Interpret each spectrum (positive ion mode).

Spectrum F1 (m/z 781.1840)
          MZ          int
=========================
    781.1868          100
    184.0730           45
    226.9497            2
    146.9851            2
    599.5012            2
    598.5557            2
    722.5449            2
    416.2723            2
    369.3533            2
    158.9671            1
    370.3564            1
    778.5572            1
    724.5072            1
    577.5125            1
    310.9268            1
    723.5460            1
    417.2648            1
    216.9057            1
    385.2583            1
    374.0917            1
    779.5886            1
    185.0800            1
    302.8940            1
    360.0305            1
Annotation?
Likely siloxane background ion. A better scan would help confirm this. Confidence 0.93. tR 8.9 min.

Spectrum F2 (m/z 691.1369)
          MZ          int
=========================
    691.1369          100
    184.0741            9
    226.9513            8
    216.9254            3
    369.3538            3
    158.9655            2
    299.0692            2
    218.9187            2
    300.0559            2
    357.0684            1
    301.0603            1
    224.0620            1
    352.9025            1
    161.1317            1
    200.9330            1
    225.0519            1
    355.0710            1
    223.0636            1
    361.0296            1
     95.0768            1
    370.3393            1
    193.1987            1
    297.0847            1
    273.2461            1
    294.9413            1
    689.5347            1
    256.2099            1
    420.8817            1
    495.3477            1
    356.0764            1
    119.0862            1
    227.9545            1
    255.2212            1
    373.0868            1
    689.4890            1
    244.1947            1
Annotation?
Likely inorganic or metal-containing ion. A better scan would help confirm this. Confidence 0.77. tR 9.1 min.

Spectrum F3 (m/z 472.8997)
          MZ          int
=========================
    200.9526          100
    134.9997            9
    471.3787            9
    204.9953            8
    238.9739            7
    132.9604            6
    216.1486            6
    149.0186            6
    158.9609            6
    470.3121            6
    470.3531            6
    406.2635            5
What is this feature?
Likely inorganic or metal-containing ion. A better scan would help confirm this. Confidence 0.64. tR 9.3 min.

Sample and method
Source given for the study: animalia
Acquired on: maXis
Preparation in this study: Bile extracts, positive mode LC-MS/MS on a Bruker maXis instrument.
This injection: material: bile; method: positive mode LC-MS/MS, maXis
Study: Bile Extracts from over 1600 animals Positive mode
Keywords: Bile Acids, Animals, Bile Salts
